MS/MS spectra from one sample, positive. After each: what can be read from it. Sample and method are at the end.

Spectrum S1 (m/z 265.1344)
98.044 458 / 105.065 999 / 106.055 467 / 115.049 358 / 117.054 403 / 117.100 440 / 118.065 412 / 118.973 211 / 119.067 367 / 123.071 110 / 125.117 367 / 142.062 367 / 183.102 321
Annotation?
Small ions: 118.065 C8H8N+. RT 1210 s.

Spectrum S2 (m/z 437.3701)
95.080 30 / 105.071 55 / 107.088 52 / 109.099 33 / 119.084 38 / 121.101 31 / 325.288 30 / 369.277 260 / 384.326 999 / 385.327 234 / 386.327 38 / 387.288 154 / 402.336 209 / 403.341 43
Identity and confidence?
Ranked ion formulas (unconfirmed): C26H49N2O3+ (59% of fragment height). RT 1219 s.

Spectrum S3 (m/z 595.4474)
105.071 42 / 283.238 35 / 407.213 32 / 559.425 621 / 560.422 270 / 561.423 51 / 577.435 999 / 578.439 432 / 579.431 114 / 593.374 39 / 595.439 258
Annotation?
Ion C37H59N2O4+, likely [M+H]+ of C37H58N2O4; structure open. Class: Steroids and steroid derivatives. (p = 0.88). RT 1232 s.
Ranked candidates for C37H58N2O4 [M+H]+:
- CC(CCC(=O)NCCCCCNC(=O)Cc1ccccc1)C1CCC2C3CCC4CC(O)CCC4(C)C3CC(O)C12C (in silico) (0.14)
- something else (0.86)
Annotated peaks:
- 595.439: C37H59N2O4+ precursor
- 577.435: C37H57N2O3+ (H2O lost)
- 559.425: C37H55N2O2+ (2 H2O lost)
- 105.071: C8H9+

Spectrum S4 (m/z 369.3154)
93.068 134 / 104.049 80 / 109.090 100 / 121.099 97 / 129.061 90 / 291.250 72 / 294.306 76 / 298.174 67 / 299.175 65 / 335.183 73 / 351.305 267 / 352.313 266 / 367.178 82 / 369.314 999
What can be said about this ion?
Losses from the precursor: H2O to 351.305. Small ions: 104.049 C7H6N+. RT 1208 s.

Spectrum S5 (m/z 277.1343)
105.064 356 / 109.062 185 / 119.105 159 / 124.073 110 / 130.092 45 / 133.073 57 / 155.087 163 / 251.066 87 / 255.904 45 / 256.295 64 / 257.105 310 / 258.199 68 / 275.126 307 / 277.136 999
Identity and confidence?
Small ions: 119.105 C6H15O2+, 105.064 C3H9N2O2+. RT 1228 s.

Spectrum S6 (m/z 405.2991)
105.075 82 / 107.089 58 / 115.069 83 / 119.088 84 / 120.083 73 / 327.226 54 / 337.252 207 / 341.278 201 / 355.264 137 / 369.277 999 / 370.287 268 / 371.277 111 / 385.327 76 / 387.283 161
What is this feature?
Ion C25H41O4+, likely [M+H]+ of C25H40O4; structure open. (p = 0.79). RT 1228 s.
Annotated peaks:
- 369.277: C25H37O2+ (2 H2O lost)
- 355.264: C24H35O2+ (CH6O2 lost)
- 341.278: C24H37O+ (CH2O2 + H2O lost)
- 337.252: C24H33O+ (CH8O3 lost)

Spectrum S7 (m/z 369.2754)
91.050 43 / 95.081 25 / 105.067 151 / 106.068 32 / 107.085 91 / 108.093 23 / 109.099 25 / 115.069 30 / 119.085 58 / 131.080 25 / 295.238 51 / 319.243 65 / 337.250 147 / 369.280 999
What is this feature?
Ion formula probably C25H37O2+. This ion alone may not settle the call. (p = 0.63). RT 1222 s.
Annotated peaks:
- 369.280: C25H37O2+ precursor
- 337.250: C24H33O+ (CH4O lost)
- 319.243: C24H31+ (CH6O2 lost)
- 295.238: C22H31+ (C3H6O2 lost)
- 119.085: C9H11+
- 109.099: C8H13+
- 107.085: C8H11+

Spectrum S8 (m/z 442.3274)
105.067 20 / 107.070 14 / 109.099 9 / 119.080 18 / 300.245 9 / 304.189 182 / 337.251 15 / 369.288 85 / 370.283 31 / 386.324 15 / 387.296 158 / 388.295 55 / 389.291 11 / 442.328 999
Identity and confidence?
Losses from the precursor: 3 H2O to 388.295. Small ions: 119.080 C4H11N2O2+. RT 1214 s.

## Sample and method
Species: Bacillus tequilensis
Mass spectrometer: micrOTOF-Q II
Preparation in this study: Cultivation in A1 liquid medium, ethyl acetate extraction, LC-MS on micrOTOF-Q II.
Medium: A1 liquid medium
Material: bacterial culture extract
Method: micrOTOF-Q II
Strain: BRB-191
Extract: ethyl acetate
Dataset: Marine Bacteria from Sao / Brazil
Keywords: Marine, Bacteria
